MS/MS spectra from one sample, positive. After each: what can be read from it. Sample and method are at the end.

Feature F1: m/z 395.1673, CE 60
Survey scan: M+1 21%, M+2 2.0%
209.1156	3 (C10H18NaO3+ loss of C8H10O5),
233.1142	2 (C12H18NaO3+ loss of C6H10O5),
307.1500	1,
315.8852	1,
395.1679	100 (C18H28NaO8+ precursor)
Result: Ion formula probably C18H28NaO8+. Confidence 0.73. Observed at 338 s.

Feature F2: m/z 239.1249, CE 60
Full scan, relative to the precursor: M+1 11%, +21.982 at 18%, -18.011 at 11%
67.0543	11 (C5H7+ loss of C6H13NaO4),
79.0543	12 (C6H7+ loss of C5H13NaO4),
80.0233	9,
81.0699	7 (C6H9+ loss of C5H11NaO4),
83.0105	7 (C2H4NaO2+ loss of C9H16O2),
85.0285	43 (C4H5O2+ loss of C7H15NaO2),
89.0594	6 (C4H9O2+ loss of C7H11NaO2),
91.0540	18 (C7H7+ loss of C4H13NaO4),
93.0702	6 (C7H9+ loss of C4H11NaO4),
95.0494	5 (C6H7O+ loss of C5H13NaO3),
95.0856	12 (C7H11+ loss of C4H9NaO4),
97.0650	36 (C6H9O+ loss of C5H11NaO3),
105.0701	5 (C8H9+ loss of C3H11NaO4),
109.1010	6 (C8H13+ loss of C3H7NaO4),
111.0804	16 (C7H11O+ loss of C4H9NaO3),
119.0858	5 (C9H11+ loss of C2H9NaO4),
121.0651	14 (C8H9O+ loss of C3H11NaO3),
123.0436	19 (C7H7O2+ loss of C4H13NaO2),
123.0806	22 (C8H11O+ loss of C3H9NaO3),
125.0211	7 (C4H6NaO3+ loss of C7H14O),
125.0959	4 (C8H13O+ loss of C3H7NaO3),
133.1014	6 (C10H13+ loss of CH7NaO4),
135.0805	5 (C9H11O+ loss of C2H9NaO3),
137.0967	7 (C9H13O+ loss of C2H7NaO3),
139.0759	5 (C8H11O2+ loss of C3H9NaO2),
153.0911	15 (C9H13O2+ loss of C2H7NaO2),
163.0750	9,
165.0888	100 (C8H14NaO2+ loss of C3H6O2),
179.1068	8 (C11H15O2+ loss of H5NaO2),
181.0861	26,
209.8769	4,
239.1255	39 (C11H20NaO4+ precursor)
Result: Ion formula probably C11H20NaO4+. This ion alone may not settle the call. Confidence 0.74. Observed at 346 s.

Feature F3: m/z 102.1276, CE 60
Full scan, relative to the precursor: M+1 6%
57.0701	3 (C4H9+ loss of C2H7N),
58.0653	13 (C3H8N+ loss of C3H8),
72.0808	4 (C4H10N+ loss of C2H6),
74.0601	2,
74.0965	20 (C4H12N+ loss of C2H4),
85.0284	2,
102.1279	100 (C6H16N+ precursor)
Result: [M+H]+ of C6H15N; best candidate, uncertain: Triethylamine, CCN(CC)CC. Confidence 0.62. Observed at 350 s.
Chance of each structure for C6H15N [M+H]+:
- Triethylamine, CCN(CC)CC 0.62
- other 0.38

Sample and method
Species: Cormus domestica
Acquired on: Thermo Q Exactive Orbitrap
Preparation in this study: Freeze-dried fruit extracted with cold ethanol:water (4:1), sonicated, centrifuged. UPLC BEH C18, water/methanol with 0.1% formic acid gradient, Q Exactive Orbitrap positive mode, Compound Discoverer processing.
Time: T3 (ripening stage 3)
Method: positive mode, data-dependent top5 MS2
Extract: ethanol:water 4:1
Material: fruit
Run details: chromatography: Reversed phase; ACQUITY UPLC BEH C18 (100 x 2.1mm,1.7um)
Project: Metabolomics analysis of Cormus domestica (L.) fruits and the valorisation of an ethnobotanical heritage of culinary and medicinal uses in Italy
